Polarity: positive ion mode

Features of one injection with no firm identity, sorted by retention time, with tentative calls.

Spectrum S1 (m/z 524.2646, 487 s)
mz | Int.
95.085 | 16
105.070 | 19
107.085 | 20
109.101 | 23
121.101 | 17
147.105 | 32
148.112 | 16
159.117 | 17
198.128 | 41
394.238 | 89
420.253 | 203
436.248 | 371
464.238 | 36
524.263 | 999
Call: Ranked ion formulas (unconfirmed): C30H38NO7+ 0.55. Assuming C30H38NO7+: fragment formulas: 436.248 C27H34NO4+, 420.253 C27H34NO3+, 394.238 C25H32NO3+, 198.128 C14H16N+, 159.117 C12H15+, 148.112 C10H14N+, 109.101 C8H13+, 107.085 C8H11+, 105.070 C8H9+, 95.085 C7H11+.

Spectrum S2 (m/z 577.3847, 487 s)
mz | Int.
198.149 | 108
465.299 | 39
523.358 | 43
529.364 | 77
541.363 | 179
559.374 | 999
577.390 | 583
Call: Mass differences fit H2O to 559.374, 2 H2O to 541.363. Ranked ion formulas (unconfirmed): C32H53N2O7+ 0.84. If right, neutral C32H52N2O7, [M+H]+. Assuming C32H53N2O7+: assigned ions: 559.374 C32H51N2O6+, 541.363 C32H49N2O5+, 529.364 C31H49N2O5+, 198.149 C11H20NO2+.

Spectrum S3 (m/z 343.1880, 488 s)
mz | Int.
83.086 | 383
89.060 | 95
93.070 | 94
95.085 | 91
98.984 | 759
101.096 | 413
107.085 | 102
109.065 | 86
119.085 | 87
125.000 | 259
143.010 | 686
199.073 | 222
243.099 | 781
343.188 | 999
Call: Tentatively bis(2-butoxyethyl) 2-hydroxyethyl phosphate, CCCCOCCOP(=O)(OCCO)OCCOCCCC (C14H31O7P, [M+H]+). Class: Organic phosphoric acids and derivatives.
Peak assignments: 83.086: C6H11+; 89.060: C4H9O2+; 93.070: C7H9+; 95.085: C7H11+; 98.984: H4O4P+; 101.096: C6H13O+; 107.085: C8H11+; 109.065: C7H9O+; 119.085: C9H11+; 125.000: C2H6O4P+; 143.010: C2H8O5P+; 199.073: C6H16O5P+ loss of C8H16O2; 243.099: C8H20O6P+ loss of C6H12O; 343.188: precursor
Chance of each structure for C14H31O7P [M+H]+: bis(2-butoxyethyl) 2-hydroxyethyl phosphate, CCCCOCCOP(=O)(OCCO)OCCOCCCC: 60%; CCCCOCCOCCOP(=O)(O)OCCOCCCC (in silico): 5%; none of these: 35%

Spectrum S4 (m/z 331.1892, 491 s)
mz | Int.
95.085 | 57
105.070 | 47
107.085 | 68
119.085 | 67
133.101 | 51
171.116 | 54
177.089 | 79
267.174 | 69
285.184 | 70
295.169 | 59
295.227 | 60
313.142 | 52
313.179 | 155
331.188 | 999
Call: Ion formula probably C20H27O4+.
Peak assignments: 95.085: C7H11+; 105.070: C8H9+; 107.085: C8H11+; 119.085: C9H11+; 171.116: C13H15+ loss of C7H12O4; 267.174: C19H23O+ loss of CH2O2 + H2O; 285.184: C19H25O2+ loss of CH2O2; 295.169: C20H23O2+ loss of 2 H2O; 313.179: C20H25O3+ loss of H2O; 331.188: precursor

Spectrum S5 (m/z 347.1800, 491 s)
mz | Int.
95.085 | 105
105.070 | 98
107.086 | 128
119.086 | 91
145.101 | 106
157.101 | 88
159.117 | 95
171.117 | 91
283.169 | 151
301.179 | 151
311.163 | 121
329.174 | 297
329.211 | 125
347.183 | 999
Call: Low-mass fragments fit 171.117 C13H15+, 157.101 C12H13+, 119.086 C9H11+, 107.086 C8H11+, 105.070 C8H9+, 95.085 C7H11+.

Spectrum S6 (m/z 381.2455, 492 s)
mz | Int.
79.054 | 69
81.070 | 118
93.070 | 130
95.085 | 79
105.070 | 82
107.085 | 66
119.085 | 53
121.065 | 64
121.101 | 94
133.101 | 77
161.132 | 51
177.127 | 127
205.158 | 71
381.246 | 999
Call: Ranked ion formulas (unconfirmed): C22H37O3S+ 0.57. Assuming C22H37O3S+: peaks explained: 205.158 C14H21O+, 177.127 C12H17O+, 161.132 C12H17+, 121.065 C8H9O+, 119.085 C9H11+, 107.085 C8H11+, 105.070 C8H9+, 95.085 C7H11+, 93.070 C7H9+, 81.070 C6H9+, 79.054 C6H7+.

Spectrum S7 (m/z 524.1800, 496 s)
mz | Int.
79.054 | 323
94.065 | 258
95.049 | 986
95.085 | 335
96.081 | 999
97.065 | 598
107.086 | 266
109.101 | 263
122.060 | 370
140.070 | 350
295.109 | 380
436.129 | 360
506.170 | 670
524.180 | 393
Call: Mass differences fit H2O to 506.170. Low-mass fragments fit 140.070 C7H10NO2+, 122.060 C7H8NO+, 109.101 C8H13+, 107.086 C8H11+, 97.065 C6H9O+, 96.081 C6H10N+, 95.085 C7H11+, 95.049 C6H7O+, 94.065 C6H8N+, 79.054 C6H7+. Ranked ion formulas (unconfirmed): C21H36NO10P2+ 0.48; C26H32NNaO7P+ 0.38.

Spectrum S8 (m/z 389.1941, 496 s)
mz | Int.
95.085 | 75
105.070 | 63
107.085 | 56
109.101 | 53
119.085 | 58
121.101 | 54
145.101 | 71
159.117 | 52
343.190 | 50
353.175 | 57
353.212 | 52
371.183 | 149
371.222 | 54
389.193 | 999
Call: Mass differences fit H2O to 371.183. Ranked ion formulas (unconfirmed): C22H29O6+ 0.74. Assuming C22H29O6+: assigned ions: 371.183 C22H27O5+, 353.175 C22H25O4+, 343.190 C21H27O4+, 159.117 C12H15+, 119.085 C9H11+, 109.101 C8H13+, 107.085 C8H11+, 105.070 C8H9+, 95.085 C7H11+.

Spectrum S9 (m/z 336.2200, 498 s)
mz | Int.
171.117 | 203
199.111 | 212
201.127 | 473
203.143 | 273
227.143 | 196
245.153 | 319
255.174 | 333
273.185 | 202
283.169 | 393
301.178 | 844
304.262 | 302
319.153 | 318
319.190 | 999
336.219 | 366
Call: Reads as calcium adduct ion (CaC18H34NO2+).

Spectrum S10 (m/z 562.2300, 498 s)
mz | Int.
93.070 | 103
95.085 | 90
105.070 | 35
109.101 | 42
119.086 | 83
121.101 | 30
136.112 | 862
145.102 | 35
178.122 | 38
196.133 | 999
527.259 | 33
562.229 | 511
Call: Low-mass fragments fit 136.112 C9H14N+, 119.086 C9H11+, 95.085 C7H11+, 93.070 C7H9+.

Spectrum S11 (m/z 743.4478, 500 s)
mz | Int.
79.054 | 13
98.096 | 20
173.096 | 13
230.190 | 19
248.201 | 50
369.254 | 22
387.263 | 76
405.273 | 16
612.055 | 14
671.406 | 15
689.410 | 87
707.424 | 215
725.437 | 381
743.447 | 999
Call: Mass differences fit H2O to 725.437. Low-mass fragments fit 98.096 C6H12N+. Ranked ion formulas (unconfirmed): C41H63N2O10+ 0.33.

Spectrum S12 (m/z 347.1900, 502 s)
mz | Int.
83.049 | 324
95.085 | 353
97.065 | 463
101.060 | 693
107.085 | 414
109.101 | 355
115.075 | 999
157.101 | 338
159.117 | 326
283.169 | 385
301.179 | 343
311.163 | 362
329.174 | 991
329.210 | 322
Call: Low-mass fragments fit 159.117 C12H15+, 157.101 C12H13+, 115.075 C6H11O2+, 109.101 C8H13+, 107.085 C8H11+, 101.060 C5H9O2+, 97.065 C6H9O+, 95.085 C7H11+, 83.049 C5H7O+.

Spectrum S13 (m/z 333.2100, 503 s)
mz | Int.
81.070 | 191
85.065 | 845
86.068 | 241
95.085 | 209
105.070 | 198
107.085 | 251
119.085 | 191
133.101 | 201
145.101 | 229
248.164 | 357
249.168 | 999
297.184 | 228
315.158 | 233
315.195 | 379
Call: Low-mass fragments fit 119.085 C9H11+, 107.085 C8H11+, 105.070 C8H9+, 95.085 C7H11+, 85.065 C5H9O+, 81.070 C6H9+.

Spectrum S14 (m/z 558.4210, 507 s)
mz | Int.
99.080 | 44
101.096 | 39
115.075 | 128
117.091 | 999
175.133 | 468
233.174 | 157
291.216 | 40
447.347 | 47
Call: Tentatively PPG (9), CC(O)COC(C)COC(C)COC(C)COC(C)COC(C)COC(C)COC(C)COC(C)CO (C27H56O10, [M+NH4]+). Class: Organooxygen compounds.
Peak assignments: 99.080: C6H11O+; 115.075: C6H11O2+; 117.091: C6H13O2+; 175.133: C9H19O3+; 233.174: C12H25O4+; 291.216: C15H31O5+
Chance of each structure for C27H56O10 [M+NH4]+: PPG (9), CC(O)COC(C)COC(C)COC(C)COC(C)COC(C)COC(C)COC(C)COC(C)CO: 67%; none of these: 33%

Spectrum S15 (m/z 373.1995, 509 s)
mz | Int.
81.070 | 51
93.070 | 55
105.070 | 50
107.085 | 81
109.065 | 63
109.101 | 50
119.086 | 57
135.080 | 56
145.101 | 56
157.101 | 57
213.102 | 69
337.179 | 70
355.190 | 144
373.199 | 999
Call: Ion formula probably C22H29O5+.
Peak assignments: 81.070: C6H9+; 93.070: C7H9+; 105.070: C8H9+; 107.085: C8H11+; 109.065: C7H9O+; 109.101: C8H13+; 119.086: C9H11+; 135.080: C9H11O+; 157.101: C12H13+; 337.179: C22H25O3+ loss of 2 H2O; 355.190: C22H27O4+ loss of H2O; 373.199: precursor

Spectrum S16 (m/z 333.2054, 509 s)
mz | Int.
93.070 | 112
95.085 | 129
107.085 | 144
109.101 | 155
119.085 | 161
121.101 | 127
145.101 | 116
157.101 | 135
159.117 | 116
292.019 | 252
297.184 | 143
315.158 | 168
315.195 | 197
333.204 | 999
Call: C20H29O4+; most likely C20H28O4 as [M+H]+. No structure assigned.
Peak assignments: 93.070: C7H9+; 95.085: C7H11+; 107.085: C8H11+; 109.101: C8H13+; 119.085: C9H11+; 157.101: C12H13+ loss of C8H16O4; 159.117: C12H15+ loss of C8H14O4; 297.184: C20H25O2+ loss of 2 H2O; 315.195: C20H27O3+ loss of H2O; 333.204: precursor

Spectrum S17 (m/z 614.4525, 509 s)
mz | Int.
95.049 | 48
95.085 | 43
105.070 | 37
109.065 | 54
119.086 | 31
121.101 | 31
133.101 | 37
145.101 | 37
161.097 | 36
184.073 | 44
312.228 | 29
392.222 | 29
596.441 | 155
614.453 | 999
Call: Ion formula probably C36H60N3O5+.
Peak assignments: 95.049: C6H7O+; 95.085: C7H11+; 105.070: C8H9+; 109.065: C7H9O+; 119.086: C9H11+; 184.073: C9H12O4+•; 312.228: C16H30N3O3+; 596.441: C36H58N3O4+ loss of H2O; 614.453: precursor
Chance of each structure for C36H59N3O5 [M+H]+: CC(C)(O)C1CCC(C)(C2CCC3(C)C2C(O)CC2C4(C)Cc5c(C(=O)NCCCCN)noc5C(C)(C)C4CCC23C)O1: 38%; none of these: 62%

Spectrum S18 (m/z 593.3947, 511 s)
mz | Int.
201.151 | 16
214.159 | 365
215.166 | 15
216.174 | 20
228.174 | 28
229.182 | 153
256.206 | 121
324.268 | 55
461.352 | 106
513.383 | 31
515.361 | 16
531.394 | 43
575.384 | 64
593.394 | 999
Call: Mass differences fit H2O to 575.384, C5H8O4 to 461.352. Ranked ion formulas (unconfirmed): C36H53N2O5+ 0.85. If right, neutral C36H52N2O5, [M+H]+. Assuming C36H53N2O5+: main product ions: 575.384 C36H51N2O4+, 531.394 C35H51N2O2+, 515.361 C34H47N2O2+, 513.383 C35H49N2O+, 461.352 C31H45N2O+, 324.268 C23H34N+, 256.206 C18H26N+, 228.174 C16H22N+, 216.174 C15H22N+, 214.159 C15H20N+.

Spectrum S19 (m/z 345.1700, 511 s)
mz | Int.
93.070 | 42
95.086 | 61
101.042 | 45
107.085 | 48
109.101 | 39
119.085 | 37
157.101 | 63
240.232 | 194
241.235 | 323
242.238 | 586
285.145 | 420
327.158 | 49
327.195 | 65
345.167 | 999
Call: Low-mass fragments fit 157.101 C12H13+, 119.085 C9H11+, 109.101 C8H13+, 107.085 C8H11+, 95.086 C7H11+, 93.070 C7H9+.

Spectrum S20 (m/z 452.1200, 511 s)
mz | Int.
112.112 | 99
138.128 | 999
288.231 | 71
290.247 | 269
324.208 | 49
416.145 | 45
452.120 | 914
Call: Low-mass fragments fit 138.128 C9H16N+, 112.112 C7H14N+.

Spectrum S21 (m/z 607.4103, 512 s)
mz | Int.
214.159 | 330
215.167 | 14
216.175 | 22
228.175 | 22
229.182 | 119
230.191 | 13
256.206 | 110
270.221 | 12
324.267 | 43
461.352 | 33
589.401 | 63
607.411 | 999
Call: Mass differences fit H2O to 589.401, C6H10O4 to 461.352. Ranked ion formulas (unconfirmed): C37H55N2O5+ 0.86. If right, neutral C37H54N2O5, [M+H]+. Assuming C37H55N2O5+: main product ions: 589.401 C37H53N2O4+, 461.352 C31H45N2O+, 324.267 C23H34N+, 256.206 C18H26N+, 228.175 C16H22N+, 216.175 C15H22N+, 214.159 C15H20N+.

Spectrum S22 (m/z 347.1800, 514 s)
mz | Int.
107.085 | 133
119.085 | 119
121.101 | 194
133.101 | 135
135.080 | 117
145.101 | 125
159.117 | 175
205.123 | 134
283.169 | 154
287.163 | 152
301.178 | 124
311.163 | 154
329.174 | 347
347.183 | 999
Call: Low-mass fragments fit 159.117 C12H15+, 135.080 C9H11O+, 119.085 C9H11+, 107.085 C8H11+.

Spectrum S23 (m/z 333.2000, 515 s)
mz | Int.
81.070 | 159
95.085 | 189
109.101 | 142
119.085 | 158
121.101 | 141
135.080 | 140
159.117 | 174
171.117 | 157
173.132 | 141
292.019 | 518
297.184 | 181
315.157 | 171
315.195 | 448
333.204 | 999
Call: Low-mass fragments fit 173.132 C13H17+, 171.117 C13H15+, 159.117 C12H15+, 135.080 C9H11O+, 119.085 C9H11+, 109.101 C8H13+, 95.085 C7H11+, 81.070 C6H9+.

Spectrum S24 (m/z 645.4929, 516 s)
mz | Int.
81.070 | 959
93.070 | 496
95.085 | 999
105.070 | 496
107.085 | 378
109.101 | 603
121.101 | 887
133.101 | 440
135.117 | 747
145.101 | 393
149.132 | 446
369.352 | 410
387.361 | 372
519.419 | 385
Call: Ion formula probably C36H69O9+. Another ion of the same compound would help confirm this.
Peak assignments: 81.070: C6H9+; 93.070: C7H9+; 95.085: C7H11+; 105.070: C8H9+; 107.085: C8H11+; 109.101: C8H13+; 135.117: C10H15+; 149.132: C11H17+

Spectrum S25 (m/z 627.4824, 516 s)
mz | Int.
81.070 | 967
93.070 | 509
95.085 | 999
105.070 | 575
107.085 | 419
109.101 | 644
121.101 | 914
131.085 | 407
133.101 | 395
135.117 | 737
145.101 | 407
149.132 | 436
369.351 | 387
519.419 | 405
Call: C36H67O8+; most likely C36H66O8 as [M+H]+. No structure assigned.
Peak assignments: 81.070: C6H9+; 93.070: C7H9+; 95.085: C7H11+; 105.070: C8H9+; 107.085: C8H11+; 109.101: C8H13+; 131.085: C10H11+; 135.117: C10H15+; 149.132: C11H17+

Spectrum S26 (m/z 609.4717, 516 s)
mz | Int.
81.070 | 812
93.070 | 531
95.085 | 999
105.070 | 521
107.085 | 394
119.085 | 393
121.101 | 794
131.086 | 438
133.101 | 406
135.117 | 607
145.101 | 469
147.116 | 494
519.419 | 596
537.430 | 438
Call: Ion formula probably C36H65O7+.
Peak assignments: 81.070: C6H9+; 93.070: C7H9+; 95.085: C7H11+; 105.070: C8H9+; 107.085: C8H11+; 119.085: C9H11+; 131.086: C10H11+; 135.117: C10H15+; 147.116: C11H15+; 519.419: C36H55O2+ loss of H10O5; 537.430: C36H57O3+ loss of H8O4

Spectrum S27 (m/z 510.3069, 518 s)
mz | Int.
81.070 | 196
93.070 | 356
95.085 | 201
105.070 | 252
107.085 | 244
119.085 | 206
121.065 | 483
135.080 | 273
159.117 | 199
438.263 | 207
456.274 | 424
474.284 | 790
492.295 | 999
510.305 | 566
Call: C27H44NO8+; most likely C27H43NO8 as [M+H]+. No structure assigned.
Peak assignments: 81.070: C6H9+; 93.070: C7H9+; 95.085: C7H11+; 105.070: C8H9+; 107.085: C8H11+; 119.085: C9H11+; 121.065: C8H9O+; 135.080: C9H11O+; 159.117: C12H15+; 438.263: C27H36NO4+ loss of H8O4; 456.274: C27H38NO5+ loss of 3 H2O; 474.284: C27H40NO6+ loss of 2 H2O; 492.295: C27H42NO7+ loss of H2O; 510.305: precursor

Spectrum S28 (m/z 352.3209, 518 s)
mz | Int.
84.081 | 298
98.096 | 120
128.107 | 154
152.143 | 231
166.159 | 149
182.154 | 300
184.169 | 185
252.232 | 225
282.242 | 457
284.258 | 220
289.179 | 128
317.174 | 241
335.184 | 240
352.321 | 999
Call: Ion formula probably C22H42NO2+.
Peak assignments: 84.081: C5H10N+; 98.096: C6H12N+; 128.107: C7H14NO+; 152.143: C10H18N+; 166.159: C11H20N+ loss of C11H22O2; 182.154: C11H20NO+ loss of C11H22O; 184.169: C11H22NO+ loss of C11H20O; 252.232: C16H30NO+ loss of C6H12O; 282.242: C17H32NO2+ loss of C5H10; 284.258: C17H34NO2+ loss of C5H8; 352.321: precursor

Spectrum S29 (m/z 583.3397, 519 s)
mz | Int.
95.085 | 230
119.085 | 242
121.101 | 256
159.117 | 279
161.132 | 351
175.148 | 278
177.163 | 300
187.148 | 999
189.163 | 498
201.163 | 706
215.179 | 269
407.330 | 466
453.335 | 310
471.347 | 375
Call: Low-mass fragments fit 161.132 C12H17+, 159.117 C12H15+, 119.085 C9H11+, 95.085 C7H11+. Ranked ion formulas (unconfirmed): C31H52O8P+ 0.26; C38H47O5+ 0.10.
